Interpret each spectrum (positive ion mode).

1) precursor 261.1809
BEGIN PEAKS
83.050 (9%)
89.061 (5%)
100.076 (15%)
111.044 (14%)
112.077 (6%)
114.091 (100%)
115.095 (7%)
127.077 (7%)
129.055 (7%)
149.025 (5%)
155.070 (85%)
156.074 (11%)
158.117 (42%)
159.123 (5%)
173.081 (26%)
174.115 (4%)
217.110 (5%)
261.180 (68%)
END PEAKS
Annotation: Ion C12H25N2O4+, likely [M+H]+ of C12H24N2O4; structure open. This scan alone may not settle the call. Retention time: 70 s.
Peaks:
- 261.180: precursor
- 158.117: C8H16NO2+ loss of C4H9NO2
- 129.055: C6H9O3+ loss of C6H16N2O
- 127.077: C7H11O2+ loss of C5H14N2O2
- 114.091: C6H12NO+ loss of C6H13NO3
- 112.077: C6H10NO+ loss of C6H15NO3
- 111.044: C6H7O2+ loss of C6H18N2O2
- 100.076: C5H10NO+ loss of C7H15NO3
- 89.061: C4H9O2+ loss of C8H16N2O2
- 83.050: C5H7O+ loss of C7H18N2O3
Ranked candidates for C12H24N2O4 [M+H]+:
- [O-][N+]1(CCOCCN2CCOCC2)CCOCC1 (in silico) (0.11)
- not listed (0.89)

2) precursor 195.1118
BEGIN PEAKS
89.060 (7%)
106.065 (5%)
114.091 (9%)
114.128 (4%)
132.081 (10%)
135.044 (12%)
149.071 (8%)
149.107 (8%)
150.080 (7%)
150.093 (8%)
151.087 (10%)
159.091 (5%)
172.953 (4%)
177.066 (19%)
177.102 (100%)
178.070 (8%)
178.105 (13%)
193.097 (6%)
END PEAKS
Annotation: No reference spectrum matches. No confident formula. Losses from the precursor: H2O to 177.102. Small ions: 132.081 C9H10N+, 106.065 C7H8N+, 89.060 C4H9O2+. Retention time: 71 s.

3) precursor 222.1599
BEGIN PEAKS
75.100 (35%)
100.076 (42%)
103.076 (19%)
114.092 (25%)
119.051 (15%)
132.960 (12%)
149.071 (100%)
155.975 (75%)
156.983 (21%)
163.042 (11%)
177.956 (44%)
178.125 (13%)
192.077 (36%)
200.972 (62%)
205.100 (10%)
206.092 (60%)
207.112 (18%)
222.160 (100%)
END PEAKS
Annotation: Ion C12H20N3O+, likely [M+H]+ of C12H19N3O; structure open. Some main peaks are unassigned, so the spectrum may be mixed. Retention time: 72 s.

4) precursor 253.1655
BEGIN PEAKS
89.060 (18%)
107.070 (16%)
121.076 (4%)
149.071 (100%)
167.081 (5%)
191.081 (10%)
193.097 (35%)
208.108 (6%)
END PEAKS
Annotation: The ion is C11H25O6+. This scan alone may not settle the call. Some main peaks are unassigned, so the spectrum may be mixed. Retention time: 73 s.

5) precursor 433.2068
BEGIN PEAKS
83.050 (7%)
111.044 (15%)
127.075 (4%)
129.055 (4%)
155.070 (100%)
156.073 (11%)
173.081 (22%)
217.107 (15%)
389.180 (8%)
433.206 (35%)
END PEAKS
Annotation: Tentatively 1,4,7,14,17,20-hexaoxacyclohexacosane-8,13,21,26-tetrone, O=C1CCCCC(=O)OCCOCCOC(=O)CCCCC(=O)OCCOCCO1 (C20H32O10, [M+H]+). Likely class: Carboxylic acids and derivatives. Retention time: 73 s.
Peaks:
- 433.206: precursor
- 389.180: C18H29O9+ loss of C2H4O
- 217.107: C10H17O5+
- 129.055: C6H9O3+
- 127.075: C7H11O2+
- 111.044: C6H7O2+
- 83.050: C5H7O+
Ranked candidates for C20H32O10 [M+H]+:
- 1,4,7,14,17,20-hexaoxacyclohexacosane-8,13,21,26-tetrone, O=C1CCCCC(=O)OCCOCCOC(=O)CCCCC(=O)OCCOCCO1 (0.67)
- not listed (0.33)

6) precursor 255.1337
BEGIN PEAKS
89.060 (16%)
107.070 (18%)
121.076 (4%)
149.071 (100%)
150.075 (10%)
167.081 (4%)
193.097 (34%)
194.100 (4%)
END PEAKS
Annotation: [M+H]+ of C12H18N2O4; a weak lead is Cc1ccc(NC(=O)OCCOCCO)cc1N or something close to it. Likely class: Benzene and substituted derivatives. Retention time: 73 s.
Peaks:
- 193.097: C10H13N2O2+ loss of C2H6O2
- 149.071: C8H9N2O+ loss of C4H10O3
- 121.076: C7H9N2+ loss of C5H10O4
- 107.070: C4H11O3+ loss of C8H8N2O
- 89.060: C4H9O2+ loss of C8H10N2O2
Ranked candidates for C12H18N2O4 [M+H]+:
- Cc1ccc(NC(=O)OCCOCCO)cc1N (0.39)
- Cc1ccc(N)cc1NC(=O)OCCOCCO (0.21)
- Cc1c(N)cccc1NC(=O)OCCOCCO (0.15)
- not listed (0.25)

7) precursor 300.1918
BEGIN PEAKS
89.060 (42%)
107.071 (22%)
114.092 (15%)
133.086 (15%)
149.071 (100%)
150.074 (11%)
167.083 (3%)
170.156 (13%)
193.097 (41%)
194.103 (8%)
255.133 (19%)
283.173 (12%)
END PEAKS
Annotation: Ion C14H26N3O4+, likely [M+NH4]+ of C14H22N2O4; structure open. Retention time: 74 s.
Peaks:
- 149.071: C8H9N2O+ loss of C6H17NO3
- 114.092: C6H12NO+ loss of C8H14N2O3
- 107.071: C4H11O3+ loss of C10H15N3O

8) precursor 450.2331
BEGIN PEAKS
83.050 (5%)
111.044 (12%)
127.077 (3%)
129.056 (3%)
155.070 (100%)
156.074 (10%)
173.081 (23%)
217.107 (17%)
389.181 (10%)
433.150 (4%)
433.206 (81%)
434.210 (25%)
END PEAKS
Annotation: [M+NH4]+ of C20H32O10, probably 1,4,7,14,17,20-hexaoxacyclohexacosane-8,13,21,26-tetrone, O=C1CCCCC(=O)OCCOCCOC(=O)CCCCC(=O)OCCOCCO1. Likely class: Carboxylic acids and derivatives. Retention time: 76 s.
Peaks:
- 433.206: C20H33O10+ loss of NH3
- 389.181: C18H29O9+ loss of C2H7NO
- 217.107: C10H17O5+
- 111.044: C6H7O2+
- 83.050: C5H7O+
Ranked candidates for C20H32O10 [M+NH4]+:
- 1,4,7,14,17,20-hexaoxacyclohexacosane-8,13,21,26-tetrone, O=C1CCCCC(=O)OCCOCCOC(=O)CCCCC(=O)OCCOCCO1 (0.74)
- not listed (0.26)

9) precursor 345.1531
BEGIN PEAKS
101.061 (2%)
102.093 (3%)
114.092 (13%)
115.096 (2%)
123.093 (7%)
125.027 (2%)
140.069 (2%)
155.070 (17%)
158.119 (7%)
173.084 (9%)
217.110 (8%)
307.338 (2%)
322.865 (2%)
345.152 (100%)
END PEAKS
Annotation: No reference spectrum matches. No confident formula. Small ions: 158.119 C8H16NO2+, 123.093 C7H11N2+, 102.093 C5H12NO+, 101.061 C5H9O2+. Retention time: 77 s.

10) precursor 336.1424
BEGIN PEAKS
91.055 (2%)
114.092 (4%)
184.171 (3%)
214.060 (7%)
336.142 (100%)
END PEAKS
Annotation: Ion C16H19N5NaO2+, likely [M+Na]+ of C16H19N5O2; structure open. This scan alone may not settle the call. Retention time: 77 s.
Peaks:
- 336.142: precursor
- 214.060: C9H9N3NaO2+ loss of C7H10N2
- 114.092: C6H12NO+
- 91.055: C7H7+

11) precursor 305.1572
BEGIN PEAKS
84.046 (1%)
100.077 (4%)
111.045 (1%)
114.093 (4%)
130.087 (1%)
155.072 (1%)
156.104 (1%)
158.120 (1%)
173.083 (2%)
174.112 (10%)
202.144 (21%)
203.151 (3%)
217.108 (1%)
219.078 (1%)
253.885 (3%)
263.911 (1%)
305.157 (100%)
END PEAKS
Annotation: The ion is C12H26NaO7+. This ion alone may not settle the call. Retention time: 78 s.

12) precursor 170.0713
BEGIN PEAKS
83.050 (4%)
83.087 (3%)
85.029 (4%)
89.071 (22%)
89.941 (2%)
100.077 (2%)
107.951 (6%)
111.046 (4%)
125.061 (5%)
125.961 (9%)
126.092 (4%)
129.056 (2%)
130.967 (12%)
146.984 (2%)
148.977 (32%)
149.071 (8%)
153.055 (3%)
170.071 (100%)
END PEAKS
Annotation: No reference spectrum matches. No confident formula. Small ions: 129.056 C6H9O3+, 125.061 C7H9O2+, 111.046 C6H7O2+, 100.077 C5H10NO+, 89.071 C3H9N2O+. Retention time: 79 s.

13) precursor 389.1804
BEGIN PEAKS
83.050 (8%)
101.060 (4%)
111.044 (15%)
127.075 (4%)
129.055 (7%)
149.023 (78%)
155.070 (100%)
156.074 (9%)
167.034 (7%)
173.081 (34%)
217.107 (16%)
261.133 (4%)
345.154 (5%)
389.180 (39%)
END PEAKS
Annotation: Tentatively 1,4,7,14,17-pentaoxacyclotricosane-8,13,18,23-tetrone, O=C1CCCCC(=O)OCCOC(=O)CCCCC(=O)OCCOCCO1 (C18H28O9, [M+H]+). Retention time: 79 s.
Peaks:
- 389.180: precursor
- 345.154: C16H25O8+ loss of C2H4O
- 261.133: C12H21O6+ loss of C6H8O3
- 217.107: C10H17O5+ loss of C8H12O4
- 167.034: C8H7O4+
- 149.023: C8H5O3+
- 129.055: C6H9O3+
- 127.075: C7H11O2+
- 111.044: C6H7O2+
- 101.060: C5H9O2+
- 83.050: C5H7O+
Ranked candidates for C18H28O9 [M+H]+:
- 1,4,7,14,17-pentaoxacyclotricosane-8,13,18,23-tetrone, O=C1CCCCC(=O)OCCOC(=O)CCCCC(=O)OCCOCCO1 (0.65)
- not listed (0.35)

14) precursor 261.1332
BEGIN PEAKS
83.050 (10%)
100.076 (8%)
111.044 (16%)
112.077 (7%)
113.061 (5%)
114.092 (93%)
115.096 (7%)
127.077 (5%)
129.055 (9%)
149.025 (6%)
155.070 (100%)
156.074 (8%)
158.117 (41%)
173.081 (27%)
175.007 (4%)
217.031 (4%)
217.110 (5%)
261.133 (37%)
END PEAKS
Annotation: Probably not a sample metabolite as such: magnesium adduct ion, MgC12H19N3O2+. Retention time: 79 s.

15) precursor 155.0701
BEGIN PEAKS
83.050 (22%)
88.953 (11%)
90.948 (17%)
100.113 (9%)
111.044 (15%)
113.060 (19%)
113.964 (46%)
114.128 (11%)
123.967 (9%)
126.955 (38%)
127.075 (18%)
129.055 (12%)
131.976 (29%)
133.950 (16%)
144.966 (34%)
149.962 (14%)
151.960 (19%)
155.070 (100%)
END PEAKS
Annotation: Best ion formula, uncertain: C8H11O3+. May be an in-source fragment. Some main peaks are unassigned, so the spectrum may be mixed. Retention time: 80 s.

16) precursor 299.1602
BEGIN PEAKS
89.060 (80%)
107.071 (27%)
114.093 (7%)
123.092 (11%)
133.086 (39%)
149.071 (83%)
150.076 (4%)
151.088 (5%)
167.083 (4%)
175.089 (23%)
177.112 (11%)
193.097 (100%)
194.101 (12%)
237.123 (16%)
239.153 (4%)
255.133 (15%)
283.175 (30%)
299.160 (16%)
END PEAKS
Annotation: Best ion formula, uncertain: C14H23N2O5+. This scan alone may not settle the call. Retention time: 81 s.
Peaks:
- 299.160: precursor
- 255.133: C12H19N2O4+ loss of C2H4O
- 237.123: C12H17N2O3+ loss of C2H6O2
- 193.097: C10H13N2O2+ loss of C4H10O3
- 177.112: C8H17O4+ loss of C6H6N2O
- 151.088: C8H11N2O+ loss of C6H12O4
- 149.071: C8H9N2O+ loss of C6H14O4
- 133.086: C6H13O3+ loss of C8H10N2O2
- 123.092: C7H11N2+ loss of C7H12O5
- 114.093: C6H12NO+ loss of C8H11NO4
- 107.071: C4H11O3+ loss of C10H12N2O2
- 89.060: C4H9O2+

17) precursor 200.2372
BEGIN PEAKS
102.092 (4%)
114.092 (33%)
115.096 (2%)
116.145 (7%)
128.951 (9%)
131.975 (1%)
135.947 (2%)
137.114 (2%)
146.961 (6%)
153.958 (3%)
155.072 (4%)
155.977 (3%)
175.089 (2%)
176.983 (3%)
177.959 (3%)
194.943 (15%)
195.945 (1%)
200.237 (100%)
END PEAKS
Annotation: Best ion formula, uncertain: C13H30N+. This scan alone may not settle the call. Retention time: 81 s.

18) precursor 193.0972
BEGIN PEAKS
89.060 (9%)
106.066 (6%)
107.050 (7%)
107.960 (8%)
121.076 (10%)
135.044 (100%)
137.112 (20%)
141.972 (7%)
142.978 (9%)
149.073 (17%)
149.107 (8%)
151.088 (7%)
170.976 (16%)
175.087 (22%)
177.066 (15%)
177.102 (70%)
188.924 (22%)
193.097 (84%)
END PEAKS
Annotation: The ion is C10H13N2O2+. Retention time: 83 s.

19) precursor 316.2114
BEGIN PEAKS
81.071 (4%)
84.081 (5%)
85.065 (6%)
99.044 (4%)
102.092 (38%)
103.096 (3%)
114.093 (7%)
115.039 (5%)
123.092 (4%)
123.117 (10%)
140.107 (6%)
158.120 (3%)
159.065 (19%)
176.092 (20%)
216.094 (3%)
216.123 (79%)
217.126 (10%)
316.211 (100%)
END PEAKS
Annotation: Tentatively COC(=O)CCC(=O)OCCN1C(C)(C)CC(O)CC1(C)C (C16H29NO5, [M+H]+). Retention time: 84 s.
Peaks:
- 316.211: precursor
- 216.123: C10H18NO4+ loss of C6H12O
- 176.092: C7H14NO4+ loss of C9H16O
- 159.065: C7H11O4+ loss of C9H19NO
- 140.107: C8H14NO+ loss of C8H16O4
- 123.117: C9H15+ loss of C7H15NO5
- 115.039: C5H7O3+
- 114.093: C6H12NO+
- 102.092: C5H12NO+
- 99.044: C5H7O2+
- 85.065: C5H9O+
- 84.081: C5H10N+
- 81.071: C6H9+
Ranked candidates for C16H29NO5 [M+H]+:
- COC(=O)CCC(=O)OCCN1C(C)(C)CC(O)CC1(C)C (0.63)
- C=C(CC(=O)OC)OOCCN1C(C)(C)CC(O)CC1(C)C (0.06)
- COC(=O)CCC(=O)OCCN1C(C)(C)CCC(O)C1(C)C (0.03)
- not listed (0.28)

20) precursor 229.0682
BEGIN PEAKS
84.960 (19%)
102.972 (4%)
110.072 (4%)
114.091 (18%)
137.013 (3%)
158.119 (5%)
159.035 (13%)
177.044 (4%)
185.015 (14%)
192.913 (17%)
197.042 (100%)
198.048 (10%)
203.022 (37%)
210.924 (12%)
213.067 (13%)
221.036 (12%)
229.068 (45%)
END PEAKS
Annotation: Best ion formula, uncertain: C8H14NaO6+. Retention time: 84 s.

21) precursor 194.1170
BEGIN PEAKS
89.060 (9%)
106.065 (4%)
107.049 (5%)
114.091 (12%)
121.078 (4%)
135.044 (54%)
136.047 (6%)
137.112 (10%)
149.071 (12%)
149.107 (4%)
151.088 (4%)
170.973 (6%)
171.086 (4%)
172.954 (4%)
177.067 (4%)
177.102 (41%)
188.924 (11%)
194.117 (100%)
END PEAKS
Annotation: The ion is C11H16NO2+. Retention time: 85 s.

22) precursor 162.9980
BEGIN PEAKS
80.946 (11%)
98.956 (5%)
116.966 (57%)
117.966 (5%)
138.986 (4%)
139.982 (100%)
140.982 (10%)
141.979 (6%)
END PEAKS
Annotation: Likely inorganic or metal-containing ion. Retention time: 86 s.

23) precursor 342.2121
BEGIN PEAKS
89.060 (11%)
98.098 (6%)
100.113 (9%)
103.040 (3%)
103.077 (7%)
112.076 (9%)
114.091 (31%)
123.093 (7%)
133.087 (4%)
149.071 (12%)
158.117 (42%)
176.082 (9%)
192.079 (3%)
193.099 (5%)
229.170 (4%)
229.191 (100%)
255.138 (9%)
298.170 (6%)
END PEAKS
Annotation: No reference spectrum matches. No confident formula. Small ions: 123.093 C7H11N2+, 103.077 C5H11O2+, 100.113 C6H14N+, 98.098 C6H12N+, 89.060 C4H9O2+. Retention time: 92 s.

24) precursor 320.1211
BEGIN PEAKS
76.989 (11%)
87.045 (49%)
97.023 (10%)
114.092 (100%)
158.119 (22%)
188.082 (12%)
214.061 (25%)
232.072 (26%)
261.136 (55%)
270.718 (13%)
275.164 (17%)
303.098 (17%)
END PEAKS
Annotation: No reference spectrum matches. No confident formula. Small ions: 158.119 C8H16NO2+, 87.045 C4H7O2+. Retention time: 92 s.

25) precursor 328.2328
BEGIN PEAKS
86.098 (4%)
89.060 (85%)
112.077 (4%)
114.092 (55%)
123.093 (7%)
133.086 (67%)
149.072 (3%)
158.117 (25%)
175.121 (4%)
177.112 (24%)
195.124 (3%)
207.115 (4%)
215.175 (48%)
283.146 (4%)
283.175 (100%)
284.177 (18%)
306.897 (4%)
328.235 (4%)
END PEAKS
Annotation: Best ion formula, uncertain: C14H34NO7+. This scan alone may not settle the call. Retention time: 95 s.
Peaks:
- 328.235: precursor
- 283.175: C12H27O7+ loss of C2H7N
- 177.112: C8H17O4+ loss of C6H17NO3
- 158.117: C8H16NO2+ loss of C6H18O5
- 133.086: C6H13O3+ loss of C8H21NO4
- 89.060: C4H9O2+

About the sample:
Species: Homo sapiens
Mass spectrometer: Q Exactive
Study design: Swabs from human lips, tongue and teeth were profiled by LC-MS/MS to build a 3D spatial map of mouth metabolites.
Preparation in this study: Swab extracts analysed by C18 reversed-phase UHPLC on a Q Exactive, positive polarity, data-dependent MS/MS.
Material: mouth swab
Method: C18 RP-UHPLC, Q Exactive, positive mode
Title: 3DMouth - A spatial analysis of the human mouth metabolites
Tags: Human, Swab, Mouth, Teeth
